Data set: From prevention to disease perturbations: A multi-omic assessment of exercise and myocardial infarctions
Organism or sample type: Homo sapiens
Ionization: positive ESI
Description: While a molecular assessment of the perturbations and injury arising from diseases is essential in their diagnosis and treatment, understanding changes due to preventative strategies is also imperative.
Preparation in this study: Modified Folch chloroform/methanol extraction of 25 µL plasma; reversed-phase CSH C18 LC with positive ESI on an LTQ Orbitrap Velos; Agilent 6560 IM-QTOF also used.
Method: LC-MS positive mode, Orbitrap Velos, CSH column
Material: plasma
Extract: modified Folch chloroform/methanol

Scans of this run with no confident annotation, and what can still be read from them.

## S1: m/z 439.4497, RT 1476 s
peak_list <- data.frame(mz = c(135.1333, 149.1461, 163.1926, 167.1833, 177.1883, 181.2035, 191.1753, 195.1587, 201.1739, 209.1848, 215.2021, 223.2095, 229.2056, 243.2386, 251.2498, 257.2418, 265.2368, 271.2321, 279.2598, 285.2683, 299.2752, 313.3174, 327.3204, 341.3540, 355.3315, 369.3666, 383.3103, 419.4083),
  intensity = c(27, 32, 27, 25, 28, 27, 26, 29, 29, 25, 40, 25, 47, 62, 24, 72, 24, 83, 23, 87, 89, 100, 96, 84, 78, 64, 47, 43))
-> Composition C29H59O2+; not identified further. A better scan would help confirm this. Some main peaks are unassigned, so the spectrum may be mixed.

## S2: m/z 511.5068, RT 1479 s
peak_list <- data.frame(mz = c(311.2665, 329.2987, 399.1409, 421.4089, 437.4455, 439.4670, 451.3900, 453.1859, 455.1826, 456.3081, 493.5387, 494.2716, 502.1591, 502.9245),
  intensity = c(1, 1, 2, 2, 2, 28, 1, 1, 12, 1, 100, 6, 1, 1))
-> Ion formula probably C33H67O3+. A better scan would help confirm this. Some main peaks are unassigned, so the spectrum may be mixed.

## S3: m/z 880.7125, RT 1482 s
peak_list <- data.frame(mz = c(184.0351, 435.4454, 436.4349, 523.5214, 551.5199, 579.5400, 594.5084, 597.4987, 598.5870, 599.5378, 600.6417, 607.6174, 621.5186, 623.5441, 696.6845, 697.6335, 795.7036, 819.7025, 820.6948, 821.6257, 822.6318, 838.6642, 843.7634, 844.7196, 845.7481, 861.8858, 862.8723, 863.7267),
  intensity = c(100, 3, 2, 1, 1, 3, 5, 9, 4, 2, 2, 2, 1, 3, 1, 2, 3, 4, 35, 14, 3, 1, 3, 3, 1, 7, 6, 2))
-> Ion formula probably C52H99NO7P+. A better scan would help confirm this.

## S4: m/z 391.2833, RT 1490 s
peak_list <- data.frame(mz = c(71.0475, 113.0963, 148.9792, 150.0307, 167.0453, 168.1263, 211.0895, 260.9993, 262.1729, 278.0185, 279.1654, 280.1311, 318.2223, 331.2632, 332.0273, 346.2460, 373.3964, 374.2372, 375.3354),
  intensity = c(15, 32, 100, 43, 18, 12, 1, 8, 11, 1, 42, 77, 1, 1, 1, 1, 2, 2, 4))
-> Ion formula probably C24H39O4+. Some main peaks are unassigned, so the spectrum may be mixed.

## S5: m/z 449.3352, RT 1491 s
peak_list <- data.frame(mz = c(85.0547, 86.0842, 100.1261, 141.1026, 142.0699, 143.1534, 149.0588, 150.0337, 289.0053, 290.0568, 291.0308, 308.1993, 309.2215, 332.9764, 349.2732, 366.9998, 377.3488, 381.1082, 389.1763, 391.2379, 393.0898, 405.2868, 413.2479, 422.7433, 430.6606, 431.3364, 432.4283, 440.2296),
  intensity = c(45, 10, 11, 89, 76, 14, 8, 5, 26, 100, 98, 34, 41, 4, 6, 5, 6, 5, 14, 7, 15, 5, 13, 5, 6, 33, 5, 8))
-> Ion formula probably C26H45N2O4+. A better scan would help confirm this. Some main peaks are unassigned, so the spectrum may be mixed.

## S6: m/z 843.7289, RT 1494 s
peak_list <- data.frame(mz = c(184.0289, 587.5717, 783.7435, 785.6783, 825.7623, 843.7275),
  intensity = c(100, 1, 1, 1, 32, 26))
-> Likely the lipid SM 44:1;O2 (C49H99N2O6P, [M+H]+). A better scan would help confirm this.
Annotated peaks: 843.7275 = precursor; 184.0289 = C8H9O3P+•

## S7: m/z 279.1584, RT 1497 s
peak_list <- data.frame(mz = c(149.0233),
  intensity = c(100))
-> C16H23O4+; most likely C16H22O4 as [M+H]+. No structure assigned. Class: Benzene and substituted derivatives. A better scan would help confirm this.
Chance of each structure for C16H22O4 [M+H]+: Dibutyl phthalate, CCCCOC(=O)c1ccccc1C(=O)OCCCC (0.25); Diisobutyl phthalate, CC(C)COC(=O)c1ccccc1C(=O)OCC(C)C (0.06); Octyl hydrogen phthalate, CCCCCCCCOC(=O)c1ccccc1C(=O)O (0.05); none of these (0.64)
Annotated peaks: 149.0233 = C8H5O3+

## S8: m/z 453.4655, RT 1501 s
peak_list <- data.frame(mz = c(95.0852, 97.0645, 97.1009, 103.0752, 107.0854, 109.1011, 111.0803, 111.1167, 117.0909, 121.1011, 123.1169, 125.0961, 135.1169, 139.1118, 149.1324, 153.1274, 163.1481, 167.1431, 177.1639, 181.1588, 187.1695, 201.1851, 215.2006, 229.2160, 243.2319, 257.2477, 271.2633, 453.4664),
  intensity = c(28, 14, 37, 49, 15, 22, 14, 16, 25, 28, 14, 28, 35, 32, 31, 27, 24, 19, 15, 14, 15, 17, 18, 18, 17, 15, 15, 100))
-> Ion formula probably C30H61O2+. Class: Fatty Acyls.
Annotated peaks: 453.4664 = precursor; 271.2633 = C17H35O2+; 257.2477 = C16H33O2+; 243.2319 = C15H31O2+; 229.2160 = C14H29O2+; 215.2006 = C13H27O2+; 201.1851 = C12H25O2+; 187.1695 = C11H23O2+; 181.1588 = C12H21O+; 177.1639 = C13H21+; 167.1431 = C11H19O+; 163.1481 = C12H19+; 153.1274 = C10H17O+; 149.1324 = C11H17+; 139.1118 = C9H15O+; 135.1169 = C10H15+; 125.0961 = C8H13O+; 123.1169 = C9H15+; 121.1011 = C9H13+; 117.0909 = C6H13O2+; 111.1167 = C8H15+; 111.0803 = C7H11O+; 109.1011 = C8H13+; 107.0854 = C8H11+; 103.0752 = C5H11O2+; 97.1009 = C7H13+; 97.0645 = C6H9O+; 95.0852 = C7H11+

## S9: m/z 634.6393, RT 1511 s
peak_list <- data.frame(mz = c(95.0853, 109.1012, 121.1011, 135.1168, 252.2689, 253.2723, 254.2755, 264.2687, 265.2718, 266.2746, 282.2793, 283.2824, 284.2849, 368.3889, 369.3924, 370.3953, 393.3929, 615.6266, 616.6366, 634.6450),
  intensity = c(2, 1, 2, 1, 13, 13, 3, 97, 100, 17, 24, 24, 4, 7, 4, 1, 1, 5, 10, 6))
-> Likely inorganic or metal-containing ion. A better scan would help confirm this.

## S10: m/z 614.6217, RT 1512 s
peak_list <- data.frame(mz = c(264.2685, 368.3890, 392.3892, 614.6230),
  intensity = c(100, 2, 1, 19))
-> A weak lead: Cer 42:1;O2, C42H83NO3, [M+H-2H2O]+.
Annotated peaks: 614.6230 = precursor; 264.2685 = C18H34N+

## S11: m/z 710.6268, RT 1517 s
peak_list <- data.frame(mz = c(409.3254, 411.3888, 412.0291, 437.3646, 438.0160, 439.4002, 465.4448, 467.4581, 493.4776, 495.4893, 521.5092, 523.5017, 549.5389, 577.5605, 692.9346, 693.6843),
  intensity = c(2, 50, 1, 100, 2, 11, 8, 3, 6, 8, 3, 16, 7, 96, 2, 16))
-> Ion formula probably C43H84NO6+.

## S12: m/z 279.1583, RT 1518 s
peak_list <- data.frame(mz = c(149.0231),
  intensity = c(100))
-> C16H23O4+; most likely C16H22O4 as [M+H]+. No structure assigned. Class: Benzene and substituted derivatives. A better scan would help confirm this.
Chance of each structure for C16H22O4 [M+H]+: Dibutyl phthalate, CCCCOC(=O)c1ccccc1C(=O)OCCCC (0.29); Diisobutyl phthalate, CC(C)COC(=O)c1ccccc1C(=O)OCC(C)C (0.04); Octyl hydrogen phthalate, CCCCCCCCOC(=O)c1ccccc1C(=O)O (0.04); none of these (0.63)
Annotated peaks: 149.0231 = C8H5O3+

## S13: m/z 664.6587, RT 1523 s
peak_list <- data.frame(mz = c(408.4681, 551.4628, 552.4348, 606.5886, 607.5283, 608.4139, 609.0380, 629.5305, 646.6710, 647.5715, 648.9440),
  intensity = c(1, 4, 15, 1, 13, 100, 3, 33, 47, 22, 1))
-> Ion formula probably C43H86NO3+. A better scan would help confirm this. Some main peaks are unassigned, so the spectrum may be mixed.

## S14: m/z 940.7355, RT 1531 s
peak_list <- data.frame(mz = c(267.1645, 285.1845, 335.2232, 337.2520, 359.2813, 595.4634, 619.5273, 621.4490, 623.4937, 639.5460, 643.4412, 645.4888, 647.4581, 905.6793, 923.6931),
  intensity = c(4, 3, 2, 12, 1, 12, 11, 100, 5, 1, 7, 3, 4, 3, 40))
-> C61H98NO6+; most likely C61H94O6 as [M+NH4]+. No structure assigned. Class: Glycerolipids.
Annotated peaks: 621.4490 = C40H61O5+; 619.5273 = C39H71O5+; 337.2520 = C24H33O+

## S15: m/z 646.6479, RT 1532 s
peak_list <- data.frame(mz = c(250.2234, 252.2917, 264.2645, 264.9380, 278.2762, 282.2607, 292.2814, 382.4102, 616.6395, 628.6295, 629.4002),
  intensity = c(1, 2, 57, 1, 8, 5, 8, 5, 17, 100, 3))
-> Composition C43H84NO2+; not identified further. A better scan would help confirm this.

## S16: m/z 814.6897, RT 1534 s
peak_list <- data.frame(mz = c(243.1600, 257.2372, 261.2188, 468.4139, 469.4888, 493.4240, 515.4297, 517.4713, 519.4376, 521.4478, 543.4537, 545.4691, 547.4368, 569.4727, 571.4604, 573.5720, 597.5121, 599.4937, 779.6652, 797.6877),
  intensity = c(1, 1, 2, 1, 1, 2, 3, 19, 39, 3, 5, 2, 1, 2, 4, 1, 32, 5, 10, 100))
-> Ion formula probably C51H92NO6+.
Annotated peaks: 797.6877 = C51H91NO5+•; 597.5121 = C39H67NO3+•

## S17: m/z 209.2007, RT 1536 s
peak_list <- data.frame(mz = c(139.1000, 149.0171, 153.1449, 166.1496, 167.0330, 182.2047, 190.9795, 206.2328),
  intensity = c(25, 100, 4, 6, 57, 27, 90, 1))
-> Composition C13H25N2+; not identified further. A better scan would help confirm this. Some main peaks are unassigned, so the spectrum may be mixed.

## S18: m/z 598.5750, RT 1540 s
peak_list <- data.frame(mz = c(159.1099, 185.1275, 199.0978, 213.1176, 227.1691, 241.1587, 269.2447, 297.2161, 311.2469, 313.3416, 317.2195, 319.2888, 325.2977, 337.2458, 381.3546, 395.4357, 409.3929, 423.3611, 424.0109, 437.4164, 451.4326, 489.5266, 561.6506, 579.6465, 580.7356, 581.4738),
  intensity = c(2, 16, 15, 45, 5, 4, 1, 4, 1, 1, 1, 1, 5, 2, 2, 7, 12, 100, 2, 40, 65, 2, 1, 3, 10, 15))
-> Ion formula probably C37H76NO4+. A better scan would help confirm this. Some main peaks are unassigned, so the spectrum may be mixed.

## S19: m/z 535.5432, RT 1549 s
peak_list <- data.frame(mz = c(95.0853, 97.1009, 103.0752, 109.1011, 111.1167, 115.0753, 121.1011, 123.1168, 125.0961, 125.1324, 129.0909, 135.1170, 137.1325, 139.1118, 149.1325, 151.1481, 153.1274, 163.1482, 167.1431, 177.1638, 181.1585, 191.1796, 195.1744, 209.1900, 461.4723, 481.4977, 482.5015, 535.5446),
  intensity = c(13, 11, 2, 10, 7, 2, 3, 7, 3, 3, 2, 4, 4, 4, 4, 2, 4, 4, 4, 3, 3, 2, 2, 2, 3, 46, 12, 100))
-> Ion formula probably C36H71O2+. A better scan would help confirm this.
Chance of each structure for C36H70O2 [M+H]+: octadecyl octadec-10-enoate, CCCCCCCC=CCCCCCCCCC(=O)OCCCCCCCCCCCCCCCCCC (0.04); tetradecyl (Z)-docos-13-enoate, CCCCCCCCC=CCCCCCCCCCCCC(=O)OCCCCCCCCCCCCCC (0.03); [(Z)-docos-13-enyl] tetradecanoate, CCCCCCCCC=CCCCCCCCCCCCCOC(=O)CCCCCCCCCCCCC (0.03); none of these (0.90)
Annotated peaks: 535.5446 = precursor; 481.4977 = C32H65O2+ (loss of C4H6); 461.4723 = C32H61O+ (loss of C4H10O); 209.1900 = C14H25O+; 195.1744 = C13H23O+; 191.1796 = C14H23+; 181.1585 = C12H21O+; 177.1638 = C13H21+; 167.1431 = C11H19O+; 163.1482 = C12H19+; 153.1274 = C10H17O+; 151.1481 = C11H19+; 149.1325 = C11H17+; 139.1118 = C9H15O+; 137.1325 = C10H17+; 135.1170 = C10H15+; 125.1324 = C9H17+; 125.0961 = C8H13O+; 123.1168 = C9H15+; 121.1011 = C9H13+; 111.1167 = C8H15+; 109.1011 = C8H13+; 103.0752 = C5H11O2+; 97.1009 = C7H13+; 95.0853 = C7H11+
